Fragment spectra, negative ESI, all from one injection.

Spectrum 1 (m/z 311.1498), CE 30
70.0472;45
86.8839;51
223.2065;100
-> Ion formula probably C16H23O6-. Another ion of the same compound would help confirm this. The spectrum may be mixed. tR 300 s.

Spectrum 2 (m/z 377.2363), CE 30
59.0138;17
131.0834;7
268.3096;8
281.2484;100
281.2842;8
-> Candidate ion formulas, none certain: C19H37O5S-, score 0.26. tR 301 s.

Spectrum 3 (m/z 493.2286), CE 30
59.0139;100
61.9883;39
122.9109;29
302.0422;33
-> Ion formula probably C22H37O12-. Another ion of the same compound would help confirm this. The spectrum may be mixed. tR 301 s.

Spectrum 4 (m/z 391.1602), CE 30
52.8967;21
59.0138;100 C2H3O2-
61.9885;20
87.0086;27 C3H3O3-
-> Ion formula probably C17H27O10-. (p = 0.64) The spectrum may be mixed. tR 301 s.

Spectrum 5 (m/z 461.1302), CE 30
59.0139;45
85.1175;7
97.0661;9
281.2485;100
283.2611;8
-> No confident match or formula. tR 301 s.

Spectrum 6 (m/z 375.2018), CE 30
59.0138;100 C2H3O2-
73.8907;14
82.1043;13
87.0085;21 C3H3O3-
95.0014;15
143.0716;18 C7H11O3-
267.0835;14
274.2025;13
278.0968;12
-> Ion formula probably C18H31O8-. A better scan would help confirm this. (p = 0.90) The spectrum may be mixed. tR 302 s.

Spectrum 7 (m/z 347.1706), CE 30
59.0138;100 C2H3O2-
64.8628;21
108.2323;19
111.0457;22 C6H7O2-
153.3001;23
190.7086;19
198.5923;24
287.1131;23 C13H19O7-
-> Composition C16H27O8-; not identified further. (p = 0.99) The spectrum may be mixed. tR 302 s.

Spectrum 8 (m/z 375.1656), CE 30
59.0137;100 C2H3O2-
73.0297;14 C3H5O2-
87.0085;26 C3H3O3-
113.0609;12 C6H9O2-
147.1936;12
158.0002;11
293.8725;14
-> Ion formula probably C17H27O9-. (p = 0.62) The spectrum may be mixed. tR 304 s.

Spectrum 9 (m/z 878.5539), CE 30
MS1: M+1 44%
153.9877;6
257.2274;18 C19H29-
295.2278;56 C18H31O3-
301.2171;100 C20H29O2-
301.2563;8
302.2215;8
520.3084;10
679.0015;5
804.5156;47
805.5211;9
-> C48H81NO11P-; most likely C46H78NO9P as [M+CH3COO]-. No structure assigned. Likely class: Glycerophospholipids. (p = 0.88). tR 304 s.

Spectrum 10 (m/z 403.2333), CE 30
59.0139;100 C2H3O2-
61.9882;32
74.8271;28
87.0087;35 C3H3O3-
-> Ion formula probably C20H35O8-. (p = 0.89) The spectrum may be mixed. tR 304 s.

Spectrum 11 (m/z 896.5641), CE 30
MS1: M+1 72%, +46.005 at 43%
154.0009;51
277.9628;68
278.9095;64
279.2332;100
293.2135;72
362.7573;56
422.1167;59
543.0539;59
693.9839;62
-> Ion formula probably C48H83NO12P-. A better scan would help confirm this. tR 305 s.

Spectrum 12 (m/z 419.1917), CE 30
59.0138;100 C2H3O2-
91.8168;14
113.0610;20 C6H9O2-
294.5307;12
-> Composition C19H31O10-; not identified further. A better scan would help confirm this. (p = 0.95) The spectrum may be mixed. tR 308 s.

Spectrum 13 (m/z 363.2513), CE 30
51.9077;10
59.0139;44 C2H3O2-
61.4518;12
281.2492;100 C18H33O2-
-> Ion formula probably C20H36NaO4-. Another ion of the same compound would help confirm this. (p = 0.78) The spectrum may be mixed. tR 308 s.

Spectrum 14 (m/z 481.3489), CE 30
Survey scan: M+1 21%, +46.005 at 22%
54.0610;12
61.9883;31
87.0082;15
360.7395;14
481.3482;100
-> Ion formula probably C24H51NO6P-. The selected precursor is its M+1 isotope peak. (p = 0.87). tR 310 s.

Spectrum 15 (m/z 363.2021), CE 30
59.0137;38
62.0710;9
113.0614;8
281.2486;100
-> Composition C17H31O8-; not identified further. A better scan would help confirm this. Much of the strong signal is not assigned to this ion. The spectrum may be mixed. tR 310 s.

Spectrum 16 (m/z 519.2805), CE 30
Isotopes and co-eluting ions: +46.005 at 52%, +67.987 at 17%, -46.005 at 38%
59.0138;100 C2H3O2-
61.9884;47
97.0656;46 C6H9O-
113.0613;50 C6H9O2-
124.1246;38
227.1841;42
359.1521;47
-> Ion formula probably C25H43O11-. Another ion of the same compound would help confirm this. (p = 0.84). tR 310 s.

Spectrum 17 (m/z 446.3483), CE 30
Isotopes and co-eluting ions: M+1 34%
59.0139;100 C2H3O2-
61.9885;30
137.8940;19
263.9109;18
307.2014;22
324.2919;70
-> Ion formula probably C24H48NO6-. A better scan would help confirm this. (p = 0.89). tR 312 s.

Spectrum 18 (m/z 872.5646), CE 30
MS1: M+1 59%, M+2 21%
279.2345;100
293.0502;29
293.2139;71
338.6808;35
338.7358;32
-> Ion formula probably C46H83NO12P-. tR 313 s.

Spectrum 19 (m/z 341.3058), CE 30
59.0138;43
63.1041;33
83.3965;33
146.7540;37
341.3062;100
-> Composition C21H41O3-; not identified further. A better scan would help confirm this. The spectrum may be mixed. tR 313 s.

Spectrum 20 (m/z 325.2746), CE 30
281.2126;22 C17H29O3-
281.2845;41 C19H37O-
283.1116;21
325.2766;100 precursor
-> C20H37O3-; most likely C20H38O3 as [M-H]-. No structure assigned. (p = 0.73) The spectrum may be mixed. tR 314 s.
Possible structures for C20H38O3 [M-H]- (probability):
3-oxoicosanoic acid, CCCCCCCCCCCCCCCCCC(=O)CC(=O)O: 0.14
2-Oxophytanic acid, CC(C)CCCC(C)CCCC(C)CCCC(C)C(=O)C(=O)O: 0.03
something else: 0.83

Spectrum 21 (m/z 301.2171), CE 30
59.0139;100 C2H3O2-
87.0091;25
87.0450;18 C4H7O2-
90.1250;18
97.0297;25 C5H5O2-
165.7939;19
177.0058;22
292.8147;16
-> Ion formula probably C20H29O2-. Possibly formed in the source. (p = 0.74) The spectrum may be mixed. tR 315 s.

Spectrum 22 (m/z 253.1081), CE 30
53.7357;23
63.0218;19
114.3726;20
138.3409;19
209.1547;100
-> Ion formula probably C13H17O5-. Another ion of the same compound would help confirm this. The spectrum may be mixed. tR 315 s.

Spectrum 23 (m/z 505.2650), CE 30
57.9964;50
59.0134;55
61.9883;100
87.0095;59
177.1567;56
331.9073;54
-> Ion formula probably C24H41O11-. Another ion of the same compound would help confirm this. Much of the strong signal is not assigned to this ion. The spectrum may be mixed. tR 315 s.

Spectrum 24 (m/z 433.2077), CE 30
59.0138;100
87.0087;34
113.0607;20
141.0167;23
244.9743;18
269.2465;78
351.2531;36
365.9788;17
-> Ion formula probably C20H33O10-. A better scan would help confirm this. The spectrum may be mixed. tR 316 s.

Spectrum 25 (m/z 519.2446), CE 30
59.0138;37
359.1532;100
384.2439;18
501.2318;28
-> Ion formula probably C24H39O12-. Another ion of the same compound would help confirm this. The spectrum may be mixed. tR 316 s.

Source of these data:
Organism: Caenorhabditis elegans
Instrument: Thermo Orbitrap ID-X Tribrid
Preparation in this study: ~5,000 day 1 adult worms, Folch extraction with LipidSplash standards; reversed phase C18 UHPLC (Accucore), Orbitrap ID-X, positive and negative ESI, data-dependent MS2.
Method: negative mode lipidomics, C18
Time: day 1 adult
Genotype: wild type
Material: whole worms (day 1 adults)
Medium: NGM plates with OP50, 51 mM NaCl
Data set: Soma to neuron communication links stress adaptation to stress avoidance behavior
